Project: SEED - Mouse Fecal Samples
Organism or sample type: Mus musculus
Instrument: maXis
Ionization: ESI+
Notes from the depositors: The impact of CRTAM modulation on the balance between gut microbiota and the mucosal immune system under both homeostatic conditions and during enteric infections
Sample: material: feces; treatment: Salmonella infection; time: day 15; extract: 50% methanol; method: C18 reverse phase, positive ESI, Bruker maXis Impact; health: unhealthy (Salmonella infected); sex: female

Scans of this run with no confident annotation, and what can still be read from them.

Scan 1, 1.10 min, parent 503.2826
m/z 86.0954; h 57; assignment C5H12N+
m/z 140.0697; h 58; assignment C7H10NO2+
m/z 157.1323; h 49; assignment C8H17N2O+
m/z 184.1068; h 60; assignment C8H14N3O2+
m/z 185.0912; h 61; assignment C8H13N2O3+
m/z 194.0918; h 37
m/z 195.0756; h 37; assignment C9H11N2O3+
m/z 202.1178; h 32
m/z 203.1382; h 36; assignment C9H19N2O3+
m/z 212.1023; h 100
m/z 213.0856; h 29
m/z 230.1128; h 82
m/z 265.1277; h 41; assignment C12H17N4O3+
m/z 266.1131; h 30
m/z 283.1394; h 83; assignment C14H21NO5+•
m/z 301.1496; h 38
m/z 396.2225; h 27; assignment C18H30N5O5+
m/z 485.2691; h 36; assignment C21H37N6O7+ (H2O lost)
ID: C21H39N6O8+; most likely C21H38N6O8 as [M+H]+. No structure assigned. Class: Carboxylic acids and derivatives.
Possible structures for C21H38N6O8 [M+H]+ (probability): CC(C)CC(NC(=O)C(C)NC(=O)C(NC(=O)C(N)CCC(N)=O)C(C)O)C(=O)NC(C)C(=O)O (in silico) (13%) | none of these (87%)

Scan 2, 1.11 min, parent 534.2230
m/z 70.0643; h 6; assignment C4H8N+
m/z 104.0515; h 19; assignment C4H10NS+
m/z 144.0647; h 7; assignment C6H10NO3+
m/z 187.1066; h 100; assignment C8H15N2O3+
m/z 188.1099; h 12
m/z 189.0854; h 12; assignment C7H13N2O4+
m/z 199.0702; h 10; assignment C8H11N2O4+
m/z 217.0811; h 11; assignment C8H13N2O5+
m/z 318.1472; h 4
m/z 330.1087; h 4
ID: C21H36N5O9S+; most likely C21H35N5O9S as [M+H]+. No structure assigned.

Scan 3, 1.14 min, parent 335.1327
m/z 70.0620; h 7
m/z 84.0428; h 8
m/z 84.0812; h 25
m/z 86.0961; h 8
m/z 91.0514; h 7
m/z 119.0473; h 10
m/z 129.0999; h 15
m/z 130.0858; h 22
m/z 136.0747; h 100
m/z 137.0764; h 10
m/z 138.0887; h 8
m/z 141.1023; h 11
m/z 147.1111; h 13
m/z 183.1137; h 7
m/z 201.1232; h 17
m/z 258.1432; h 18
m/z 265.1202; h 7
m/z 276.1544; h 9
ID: By mass alone: 147.1111 C6H15N2O2+, 130.0858 C6H12NO2+, 86.0961 C5H12N+.

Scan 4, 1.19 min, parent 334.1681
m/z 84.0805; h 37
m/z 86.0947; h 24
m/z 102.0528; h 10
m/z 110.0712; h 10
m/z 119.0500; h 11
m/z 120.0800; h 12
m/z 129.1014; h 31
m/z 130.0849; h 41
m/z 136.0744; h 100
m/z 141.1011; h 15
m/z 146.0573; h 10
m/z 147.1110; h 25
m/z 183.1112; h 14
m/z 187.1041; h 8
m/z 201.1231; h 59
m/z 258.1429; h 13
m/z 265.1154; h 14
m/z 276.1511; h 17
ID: By mass alone: 147.1110 C6H15N2O2+, 129.1014 C6H13N2O+, 86.0947 C5H12N+, 84.0805 C5H10N+.

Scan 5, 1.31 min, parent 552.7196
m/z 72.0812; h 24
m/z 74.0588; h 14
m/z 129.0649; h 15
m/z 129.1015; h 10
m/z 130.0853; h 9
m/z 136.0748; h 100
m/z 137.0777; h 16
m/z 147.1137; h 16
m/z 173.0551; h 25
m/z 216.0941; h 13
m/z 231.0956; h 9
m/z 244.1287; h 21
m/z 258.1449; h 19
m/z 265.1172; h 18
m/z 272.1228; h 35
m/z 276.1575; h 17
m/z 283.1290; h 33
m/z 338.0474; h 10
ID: By mass alone: 136.0748 C8H10NO+, 129.1015 C6H13N2O+, 74.0588 C3H8NO+, 72.0812 C4H10N+.

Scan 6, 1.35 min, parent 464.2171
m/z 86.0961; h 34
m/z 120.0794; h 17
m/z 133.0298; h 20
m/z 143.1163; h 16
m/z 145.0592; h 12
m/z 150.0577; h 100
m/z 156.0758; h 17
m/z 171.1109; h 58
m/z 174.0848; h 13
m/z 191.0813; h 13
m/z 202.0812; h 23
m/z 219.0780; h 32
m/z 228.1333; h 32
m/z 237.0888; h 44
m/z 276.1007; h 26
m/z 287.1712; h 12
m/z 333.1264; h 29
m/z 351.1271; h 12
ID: By mass alone: 174.0848 C6H12N3O3+, 145.0592 C5H9N2O3+, 86.0961 C5H12N+.

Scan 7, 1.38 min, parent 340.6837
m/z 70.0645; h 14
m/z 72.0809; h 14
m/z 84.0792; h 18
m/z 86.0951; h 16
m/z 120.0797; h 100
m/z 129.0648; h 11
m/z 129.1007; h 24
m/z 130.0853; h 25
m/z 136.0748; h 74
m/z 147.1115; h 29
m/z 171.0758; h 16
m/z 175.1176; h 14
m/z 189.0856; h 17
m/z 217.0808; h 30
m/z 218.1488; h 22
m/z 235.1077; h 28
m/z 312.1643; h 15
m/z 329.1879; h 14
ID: By mass alone: 136.0748 C8H10NO+, 86.0951 C5H12N+, 84.0792 C5H10N+, 72.0809 C4H10N+, 70.0645 C4H8N+.

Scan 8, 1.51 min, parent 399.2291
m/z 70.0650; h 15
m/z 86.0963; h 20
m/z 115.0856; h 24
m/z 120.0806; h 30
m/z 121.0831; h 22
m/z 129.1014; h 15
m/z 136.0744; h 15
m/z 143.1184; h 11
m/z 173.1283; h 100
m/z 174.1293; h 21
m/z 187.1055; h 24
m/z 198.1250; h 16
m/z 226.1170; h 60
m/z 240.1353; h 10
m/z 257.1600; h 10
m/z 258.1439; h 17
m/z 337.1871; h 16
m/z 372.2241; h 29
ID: By mass alone: 129.1014 C6H13N2O+, 115.0856 C5H11N2O+, 86.0963 C5H12N+, 70.0650 C4H8N+.

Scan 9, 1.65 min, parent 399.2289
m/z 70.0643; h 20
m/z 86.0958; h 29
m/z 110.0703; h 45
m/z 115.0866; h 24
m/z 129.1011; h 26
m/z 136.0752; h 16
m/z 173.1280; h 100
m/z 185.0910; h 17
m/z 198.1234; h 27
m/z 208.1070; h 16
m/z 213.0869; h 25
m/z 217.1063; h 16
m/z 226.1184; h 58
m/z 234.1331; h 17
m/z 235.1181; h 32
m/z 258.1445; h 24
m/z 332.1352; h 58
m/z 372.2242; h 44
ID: By mass alone: 136.0752 C8H10NO+, 115.0866 C5H11N2O+, 86.0958 C5H12N+, 70.0643 C4H8N+.

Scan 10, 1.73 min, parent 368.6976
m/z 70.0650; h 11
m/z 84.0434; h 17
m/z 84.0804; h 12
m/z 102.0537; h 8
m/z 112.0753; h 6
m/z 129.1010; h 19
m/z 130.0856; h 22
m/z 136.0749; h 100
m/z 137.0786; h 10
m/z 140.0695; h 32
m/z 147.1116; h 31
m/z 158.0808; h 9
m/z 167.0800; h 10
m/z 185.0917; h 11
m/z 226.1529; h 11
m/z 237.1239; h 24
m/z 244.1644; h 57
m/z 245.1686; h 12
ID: By mass alone: 136.0749 C8H10NO+, 130.0856 C6H12NO2+, 112.0753 C6H10NO+, 102.0537 C4H8NO2+, 84.0804 C5H10N+, 84.0434 C4H6NO+, 70.0650 C4H8N+.

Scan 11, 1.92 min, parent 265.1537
m/z 72.0800; h 62; assignment C4H10N+
m/z 73.0837; h 4
m/z 91.0525; h 3
m/z 103.0524; h 4
m/z 107.0508; h 3
m/z 110.0704; h 3
m/z 120.0799; h 100
m/z 121.0823; h 3
m/z 131.0485; h 7; assignment C9H7O+
m/z 136.0764; h 4
m/z 149.0585; h 3
m/z 166.0842; h 23; assignment C9H12NO2+ (C5H9NO lost)
ID: C14H21N2O3+; most likely C14H20N2O3 as [M+H]+. No structure assigned. Class: Carboxylic acids and derivatives.
Possible structures for C14H20N2O3 [M+H]+ (probability): Valylphenylalanine, CC(C)C(N)C(=O)NC(Cc1ccccc1)C(=O)O (10%) | none of these (90%)

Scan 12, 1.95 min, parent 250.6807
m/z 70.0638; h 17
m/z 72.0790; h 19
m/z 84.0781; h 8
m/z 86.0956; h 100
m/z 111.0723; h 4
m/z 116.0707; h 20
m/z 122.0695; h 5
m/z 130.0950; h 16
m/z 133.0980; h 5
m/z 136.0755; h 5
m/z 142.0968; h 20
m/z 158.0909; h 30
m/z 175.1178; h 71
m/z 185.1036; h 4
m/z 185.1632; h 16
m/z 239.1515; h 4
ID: No confident match or formula.

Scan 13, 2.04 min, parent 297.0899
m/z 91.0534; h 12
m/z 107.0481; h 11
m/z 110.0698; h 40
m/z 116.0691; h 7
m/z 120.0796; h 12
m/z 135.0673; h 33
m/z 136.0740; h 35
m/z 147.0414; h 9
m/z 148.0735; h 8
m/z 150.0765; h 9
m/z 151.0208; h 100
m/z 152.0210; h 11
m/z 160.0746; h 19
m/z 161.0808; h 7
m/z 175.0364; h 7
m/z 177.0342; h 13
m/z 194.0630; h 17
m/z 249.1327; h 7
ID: By mass alone: 116.0691 C5H10NO2+, 91.0534 C7H7+.

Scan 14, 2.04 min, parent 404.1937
m/z 129.1022; h 7
m/z 130.0643; h 6; assignment C9H8N+
m/z 132.0800; h 27; assignment C9H10N+
m/z 142.0625; h 10
m/z 159.0908; h 100; assignment C10H11N2+
m/z 160.0944; h 13
m/z 170.0592; h 75; assignment C11H8NO+
m/z 171.0610; h 8
m/z 187.0841; h 8; assignment C11H11N2O+
m/z 200.1026; h 40
m/z 201.0864; h 24; assignment C8H13N2O4+
m/z 204.1126; h 10
m/z 215.1154; h 10; assignment C13H15N2O+
m/z 216.1051; h 5
m/z 218.1093; h 5
m/z 225.1010; h 12; assignment C14H13N2O+
m/z 298.1171; h 6
m/z 370.1456; h 6; assignment C18H20N5O4+ (CH6O lost)
ID: [M+H]+ of C19H25N5O5; a weak lead is CC(NC(=O)C(CCC(N)=O)NC(=O)C(N)Cc1c[nH]c2ccccc12)C(=O)O or something close to it. Class: Polypeptides.
Possible structures for C19H25N5O5 [M+H]+ (probability): CC(NC(=O)C(CCC(N)=O)NC(=O)C(N)Cc1c[nH]c2ccccc12)C(=O)O (67%) | none of these (33%)

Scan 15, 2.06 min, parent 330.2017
m/z 70.0651; h 35; assignment C4H8N+
m/z 72.0791; h 7; assignment C4H10N+
m/z 74.0584; h 13; assignment C3H8NO+
m/z 84.0811; h 24; assignment C5H10N+
m/z 86.0958; h 16; assignment C5H12N+
m/z 110.0703; h 7; assignment C5H8N3+
m/z 129.1019; h 19; assignment C6H13N2O+
m/z 130.0635; h 7; assignment C9H8N+
m/z 132.0816; h 7
m/z 153.1014; h 10; assignment C8H13N2O+
m/z 159.0912; h 38; assignment C10H11N2+
m/z 171.1118; h 31; assignment C8H15N2O2+
m/z 173.1265; h 27; assignment C8H17N2O2+
m/z 199.1074; h 8
m/z 229.1540; h 100; assignment C11H21N2O3+
m/z 230.1573; h 15
m/z 258.1457; h 7
m/z 314.0892; h 6
ID: C15H28N3O5+; most likely C15H27N3O5 as [M+H]+. No structure assigned. Class: Carboxylic acids and derivatives.
Possible structures for C15H27N3O5 [M+H]+ (probability): Thr-Pro-Ile, CCC(C)C(NC(=O)C1CCCN1C(=O)C(N)C(C)O)C(=O)O (27%) | Thr-Pro-Leu, CC(C)CC(NC(=O)C1CCCN1C(=O)C(N)C(C)O)C(=O)O (15%) | none of these (58%)

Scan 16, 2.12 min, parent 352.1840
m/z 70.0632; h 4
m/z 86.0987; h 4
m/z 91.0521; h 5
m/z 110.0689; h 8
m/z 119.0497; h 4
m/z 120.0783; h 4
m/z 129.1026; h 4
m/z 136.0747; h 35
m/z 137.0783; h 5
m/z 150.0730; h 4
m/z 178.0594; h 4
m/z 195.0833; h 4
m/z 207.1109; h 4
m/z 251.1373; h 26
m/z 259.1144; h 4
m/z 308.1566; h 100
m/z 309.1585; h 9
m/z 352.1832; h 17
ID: Tentative composition C15H27N3NaO5+. This ion alone may not settle the call.

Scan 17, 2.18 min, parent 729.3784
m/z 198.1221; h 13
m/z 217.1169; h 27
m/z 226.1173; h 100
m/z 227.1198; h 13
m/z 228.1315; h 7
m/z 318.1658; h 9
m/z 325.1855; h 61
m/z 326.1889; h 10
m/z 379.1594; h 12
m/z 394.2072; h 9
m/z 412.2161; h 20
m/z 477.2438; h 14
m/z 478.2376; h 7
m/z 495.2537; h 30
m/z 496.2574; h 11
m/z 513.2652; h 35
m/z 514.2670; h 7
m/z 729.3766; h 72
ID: Unknown.

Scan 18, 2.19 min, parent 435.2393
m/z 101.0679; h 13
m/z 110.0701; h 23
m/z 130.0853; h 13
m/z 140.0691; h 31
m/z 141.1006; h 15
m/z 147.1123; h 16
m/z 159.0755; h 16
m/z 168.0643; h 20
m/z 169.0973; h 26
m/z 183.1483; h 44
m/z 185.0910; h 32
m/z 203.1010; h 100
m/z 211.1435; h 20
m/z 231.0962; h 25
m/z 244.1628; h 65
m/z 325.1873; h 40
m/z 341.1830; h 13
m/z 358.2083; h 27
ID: Reads as magnesium adduct ion (MgC15H38N3O8Na+).

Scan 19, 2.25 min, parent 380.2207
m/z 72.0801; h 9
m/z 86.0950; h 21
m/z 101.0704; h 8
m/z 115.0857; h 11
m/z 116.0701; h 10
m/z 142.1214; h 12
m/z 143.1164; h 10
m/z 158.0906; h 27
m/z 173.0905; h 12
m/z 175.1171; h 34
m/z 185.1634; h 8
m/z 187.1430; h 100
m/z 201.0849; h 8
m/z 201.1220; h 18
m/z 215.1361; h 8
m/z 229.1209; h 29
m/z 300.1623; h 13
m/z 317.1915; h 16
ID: By mass alone: 116.0701 C5H10NO2+, 115.0857 C5H11N2O+, 101.0704 C4H9N2O+, 86.0950 C5H12N+, 72.0801 C4H10N+.

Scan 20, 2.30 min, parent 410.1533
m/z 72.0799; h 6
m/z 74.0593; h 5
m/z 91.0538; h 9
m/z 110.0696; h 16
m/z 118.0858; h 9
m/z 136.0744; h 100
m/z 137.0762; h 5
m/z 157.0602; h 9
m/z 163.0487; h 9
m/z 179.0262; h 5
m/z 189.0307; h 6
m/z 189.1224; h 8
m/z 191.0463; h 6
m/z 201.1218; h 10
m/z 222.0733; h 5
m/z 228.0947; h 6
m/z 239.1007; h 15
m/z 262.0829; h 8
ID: Ranked ion formulas (unconfirmed): C18H24N3O8+ (89% of fragment height). By mass alone: 118.0858 C5H12NO2+, 110.0696 C5H8N3+, 91.0538 C7H7+, 72.0799 C4H10N+.

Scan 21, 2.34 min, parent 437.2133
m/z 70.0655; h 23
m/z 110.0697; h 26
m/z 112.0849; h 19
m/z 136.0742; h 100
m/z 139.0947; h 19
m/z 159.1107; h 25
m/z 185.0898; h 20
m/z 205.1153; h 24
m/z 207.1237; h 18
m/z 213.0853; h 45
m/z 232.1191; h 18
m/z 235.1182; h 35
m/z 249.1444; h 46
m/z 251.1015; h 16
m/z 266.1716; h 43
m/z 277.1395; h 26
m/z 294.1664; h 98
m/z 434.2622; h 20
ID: By mass alone: 110.0697 C5H8N3+, 70.0655 C4H8N+.

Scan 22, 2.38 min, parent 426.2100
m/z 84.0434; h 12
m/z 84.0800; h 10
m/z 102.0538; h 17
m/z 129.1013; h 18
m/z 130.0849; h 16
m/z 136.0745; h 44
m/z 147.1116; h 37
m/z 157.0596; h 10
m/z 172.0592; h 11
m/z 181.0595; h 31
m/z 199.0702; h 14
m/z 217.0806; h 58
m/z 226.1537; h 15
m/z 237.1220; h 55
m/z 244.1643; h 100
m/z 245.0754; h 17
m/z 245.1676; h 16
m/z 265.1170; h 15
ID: By mass alone: 102.0538 C4H8NO2+, 84.0800 C5H10N+, 84.0434 C4H6NO+.

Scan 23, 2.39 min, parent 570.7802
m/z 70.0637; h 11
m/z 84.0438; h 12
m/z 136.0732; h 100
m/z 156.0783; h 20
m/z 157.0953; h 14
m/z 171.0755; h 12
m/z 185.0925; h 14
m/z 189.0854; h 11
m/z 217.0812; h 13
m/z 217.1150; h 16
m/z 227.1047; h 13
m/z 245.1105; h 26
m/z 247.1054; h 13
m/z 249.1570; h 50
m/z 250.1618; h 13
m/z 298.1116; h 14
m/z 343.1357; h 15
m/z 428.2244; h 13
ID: By mass alone: 84.0438 C4H6NO+, 70.0637 C4H8N+.

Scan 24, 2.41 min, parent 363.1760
m/z 84.0434; h 19; assignment C4H6NO+
m/z 84.0799; h 18; assignment C5H10N+
m/z 86.0956; h 21; assignment C5H12N+
m/z 102.0537; h 19; assignment C4H8NO2+
m/z 110.0700; h 100; assignment C5H8N3+
m/z 120.0795; h 31
m/z 130.0850; h 18; assignment C6H12NO2+
m/z 141.0645; h 18; assignment C6H9N2O2+
m/z 147.1113; h 17; assignment C6H15N2O2+
m/z 159.0749; h 16; assignment C6H11N2O3+
m/z 176.0809; h 15; assignment C9H10N3O+
m/z 201.1223; h 20; assignment C9H17N2O3+
m/z 220.1182; h 15; assignment C10H14N5O+
m/z 221.1015; h 42; assignment C10H13N4O2+
m/z 239.1009; h 16; assignment C11H15N2O4+
m/z 249.0968; h 36; assignment C11H13N4O3+
m/z 257.1386; h 17; assignment C14H17N4O+
m/z 294.1787; h 15; assignment C13H22N6O2+•
ID: Likely Thyrotropin releasing hormone, NC(=O)C1CCCN1C(=O)C(Cc1cnc[nH]1)NC(=O)C1CCC(=O)N1 or a close isomer (C16H22N6O4, [M+H]+). Class: Polypeptides.
Possible structures (probability): Thyrotropin releasing hormone, NC(=O)C1CCCN1C(=O)C(Cc1cnc[nH]1)NC(=O)C1CCC(=O)N1 as [M+H]+ (75%) | NC(=O)CCC(N)C(=O)NC(Cc1cnc[nH]1)C(=O)N1CCCC1C(=O)O as [M+H-H2O]+ (3%) | none of these (22%)

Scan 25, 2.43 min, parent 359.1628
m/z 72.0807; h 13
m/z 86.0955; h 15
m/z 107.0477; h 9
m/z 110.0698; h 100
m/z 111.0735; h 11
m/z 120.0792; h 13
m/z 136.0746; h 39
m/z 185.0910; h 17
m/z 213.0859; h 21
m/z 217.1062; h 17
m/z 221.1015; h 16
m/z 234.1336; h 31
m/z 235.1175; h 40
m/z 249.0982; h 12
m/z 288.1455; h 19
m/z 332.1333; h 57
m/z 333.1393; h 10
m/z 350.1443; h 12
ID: By mass alone: 86.0955 C5H12N+, 72.0807 C4H10N+.
